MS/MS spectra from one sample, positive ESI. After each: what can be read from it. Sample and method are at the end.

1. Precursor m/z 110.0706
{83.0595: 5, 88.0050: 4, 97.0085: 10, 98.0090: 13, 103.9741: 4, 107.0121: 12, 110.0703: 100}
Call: Precursor loses HCN to 83.0595. Tentative composition C5H8N3+. Eluted at 867 s.

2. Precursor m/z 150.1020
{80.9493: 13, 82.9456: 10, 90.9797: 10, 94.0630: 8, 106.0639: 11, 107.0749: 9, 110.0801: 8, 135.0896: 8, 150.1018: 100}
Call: Tentative composition C8H12N3+. A better scan would help confirm this. Eluted at 867 s.

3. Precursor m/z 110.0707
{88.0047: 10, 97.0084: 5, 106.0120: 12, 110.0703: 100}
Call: Likely formula C5H7N3 ([M+H]+, ion C5H8N3+). Eluted at 868 s.

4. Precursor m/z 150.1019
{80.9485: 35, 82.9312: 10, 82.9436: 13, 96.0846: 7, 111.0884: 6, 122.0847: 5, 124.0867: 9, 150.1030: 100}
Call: Tentative composition C8H12N3+. A better scan would help confirm this. Eluted at 868 s.

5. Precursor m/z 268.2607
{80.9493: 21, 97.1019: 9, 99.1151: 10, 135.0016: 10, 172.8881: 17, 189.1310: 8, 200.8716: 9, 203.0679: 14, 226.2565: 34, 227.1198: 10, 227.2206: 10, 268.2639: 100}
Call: Tentative composition C17H34NO+. A better scan would help confirm this. Eluted at 868 s.

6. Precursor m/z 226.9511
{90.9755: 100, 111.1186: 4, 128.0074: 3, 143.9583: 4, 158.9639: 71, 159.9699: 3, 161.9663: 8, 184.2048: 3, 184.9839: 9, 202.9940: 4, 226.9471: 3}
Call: Likely inorganic or metal-containing ion. Eluted at 869 s.

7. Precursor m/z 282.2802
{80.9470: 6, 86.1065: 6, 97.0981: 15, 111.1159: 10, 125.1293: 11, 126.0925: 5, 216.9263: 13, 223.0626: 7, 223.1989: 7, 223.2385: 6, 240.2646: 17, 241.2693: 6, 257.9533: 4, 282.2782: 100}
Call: Tentative composition C18H36NO+. Eluted at 869 s.

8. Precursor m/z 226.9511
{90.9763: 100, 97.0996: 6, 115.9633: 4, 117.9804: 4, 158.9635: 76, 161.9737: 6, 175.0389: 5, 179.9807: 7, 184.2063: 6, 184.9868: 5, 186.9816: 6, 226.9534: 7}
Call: Likely inorganic or metal-containing ion. Eluted at 870 s.

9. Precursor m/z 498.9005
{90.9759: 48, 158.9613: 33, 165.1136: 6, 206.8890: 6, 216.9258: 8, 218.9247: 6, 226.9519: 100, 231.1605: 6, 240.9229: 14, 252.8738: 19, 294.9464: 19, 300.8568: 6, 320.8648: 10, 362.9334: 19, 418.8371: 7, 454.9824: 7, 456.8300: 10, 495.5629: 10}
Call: Likely inorganic or metal-containing ion. A better scan would help confirm this. Eluted at 870 s.

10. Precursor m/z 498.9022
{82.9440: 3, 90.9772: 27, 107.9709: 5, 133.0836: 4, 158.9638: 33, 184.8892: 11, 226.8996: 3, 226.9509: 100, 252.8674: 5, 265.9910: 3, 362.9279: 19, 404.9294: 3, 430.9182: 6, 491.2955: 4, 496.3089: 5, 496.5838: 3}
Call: Likely inorganic or metal-containing ion. Eluted at 872 s.

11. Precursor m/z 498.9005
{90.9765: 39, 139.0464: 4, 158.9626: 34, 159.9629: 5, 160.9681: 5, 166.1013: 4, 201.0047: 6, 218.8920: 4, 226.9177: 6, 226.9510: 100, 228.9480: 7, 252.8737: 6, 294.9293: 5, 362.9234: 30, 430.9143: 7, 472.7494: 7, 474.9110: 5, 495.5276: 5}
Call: Likely inorganic or metal-containing ion. Eluted at 872 s.

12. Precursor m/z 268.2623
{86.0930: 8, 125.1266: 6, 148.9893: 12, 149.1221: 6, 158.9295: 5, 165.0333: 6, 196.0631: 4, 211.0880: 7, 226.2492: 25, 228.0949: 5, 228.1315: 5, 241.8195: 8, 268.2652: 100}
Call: The ion is C17H34NO+. A better scan would help confirm this. Eluted at 872 s.

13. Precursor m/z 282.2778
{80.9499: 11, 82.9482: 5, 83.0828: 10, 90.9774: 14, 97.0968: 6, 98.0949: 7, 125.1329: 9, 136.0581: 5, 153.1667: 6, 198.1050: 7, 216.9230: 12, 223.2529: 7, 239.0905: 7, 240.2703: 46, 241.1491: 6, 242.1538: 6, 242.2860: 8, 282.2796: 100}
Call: Tentative composition C18H36NO+. A better scan would help confirm this. Eluted at 873 s.

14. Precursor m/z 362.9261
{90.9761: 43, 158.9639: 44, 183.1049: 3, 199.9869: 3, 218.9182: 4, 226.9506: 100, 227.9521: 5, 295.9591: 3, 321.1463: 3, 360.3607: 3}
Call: Likely inorganic or metal-containing ion. Eluted at 873 s.

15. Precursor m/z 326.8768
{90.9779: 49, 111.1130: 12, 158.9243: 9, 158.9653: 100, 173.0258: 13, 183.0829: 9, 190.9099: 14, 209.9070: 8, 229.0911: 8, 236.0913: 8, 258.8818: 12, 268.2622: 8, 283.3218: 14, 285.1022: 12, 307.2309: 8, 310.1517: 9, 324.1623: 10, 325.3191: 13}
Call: Likely inorganic or metal-containing ion. A better scan would help confirm this. Eluted at 874 s.

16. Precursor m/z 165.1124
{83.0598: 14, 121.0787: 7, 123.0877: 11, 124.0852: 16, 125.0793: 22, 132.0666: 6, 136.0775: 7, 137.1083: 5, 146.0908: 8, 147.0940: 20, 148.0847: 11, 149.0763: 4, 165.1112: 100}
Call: Possibly a dimer of the ion at 83.0598. Precursor loses NH3 to 148.0847. Small ions: 137.1083 C8H13N2+. No confident formula. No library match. Eluted at 874 s.

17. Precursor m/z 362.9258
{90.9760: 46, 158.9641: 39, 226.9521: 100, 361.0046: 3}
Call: Likely inorganic or metal-containing ion. Eluted at 875 s.

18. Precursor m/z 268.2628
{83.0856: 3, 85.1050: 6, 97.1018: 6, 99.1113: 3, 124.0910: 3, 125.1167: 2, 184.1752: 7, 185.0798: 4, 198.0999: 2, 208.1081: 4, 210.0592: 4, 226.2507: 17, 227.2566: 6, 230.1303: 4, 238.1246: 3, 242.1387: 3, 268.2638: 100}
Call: Precursor loses C2H2O to 226.2507. Fragments: 226.2507 C15H32N+, 97.1018 C7H13+, 83.0856 C6H11+. Tentative composition C17H34NO+. Eluted at 876 s.

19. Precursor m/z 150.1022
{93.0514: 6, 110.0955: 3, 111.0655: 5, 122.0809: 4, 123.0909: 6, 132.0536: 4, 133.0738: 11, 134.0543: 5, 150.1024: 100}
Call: Precursor loses HCN to 123.0909. Tentative composition C8H12N3+. A better scan would help confirm this. Eluted at 876 s.

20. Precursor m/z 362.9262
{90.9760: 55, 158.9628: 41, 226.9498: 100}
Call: Likely inorganic or metal-containing ion. Eluted at 876 s.

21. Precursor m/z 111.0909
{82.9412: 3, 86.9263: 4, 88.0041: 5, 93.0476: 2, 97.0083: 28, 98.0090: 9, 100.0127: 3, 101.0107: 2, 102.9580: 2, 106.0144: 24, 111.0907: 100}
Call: Tentative composition C6H11N2+. A better scan would help confirm this. Eluted at 876 s.

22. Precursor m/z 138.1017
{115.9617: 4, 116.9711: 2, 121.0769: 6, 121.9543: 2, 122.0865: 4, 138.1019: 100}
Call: Likely formula C7H11N3 ([M+H]+, ion C7H12N3+). Eluted at 877 s.

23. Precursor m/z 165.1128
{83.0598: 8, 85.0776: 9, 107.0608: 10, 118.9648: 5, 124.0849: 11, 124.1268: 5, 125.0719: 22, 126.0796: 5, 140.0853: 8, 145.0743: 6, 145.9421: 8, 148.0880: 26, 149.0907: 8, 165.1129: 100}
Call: The ion is C8H13N4+. A better scan would help confirm this. Eluted at 877 s.

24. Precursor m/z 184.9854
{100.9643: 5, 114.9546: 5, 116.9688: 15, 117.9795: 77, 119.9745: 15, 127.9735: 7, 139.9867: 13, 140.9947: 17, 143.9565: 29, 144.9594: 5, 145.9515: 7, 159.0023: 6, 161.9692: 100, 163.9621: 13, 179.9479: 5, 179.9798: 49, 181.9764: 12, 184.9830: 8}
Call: Likely inorganic or metal-containing ion. Eluted at 879 s.

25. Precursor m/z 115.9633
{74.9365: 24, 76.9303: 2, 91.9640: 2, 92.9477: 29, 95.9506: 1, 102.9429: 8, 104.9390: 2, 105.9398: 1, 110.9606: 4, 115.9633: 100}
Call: Likely inorganic or metal-containing ion. Eluted at 879 s.

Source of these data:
Sample origin: Citrus sinensis
Instrument: maXis 4G
Study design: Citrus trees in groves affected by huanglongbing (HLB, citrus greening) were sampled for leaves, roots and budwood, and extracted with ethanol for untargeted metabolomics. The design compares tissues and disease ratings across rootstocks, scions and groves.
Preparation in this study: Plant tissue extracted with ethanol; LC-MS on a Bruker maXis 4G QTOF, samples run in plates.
Genotype: rootstock: Swingle
Health: Survivor
Material: Leaf
Hlb disease rating: 1.5
Strain: Hamlin
Study: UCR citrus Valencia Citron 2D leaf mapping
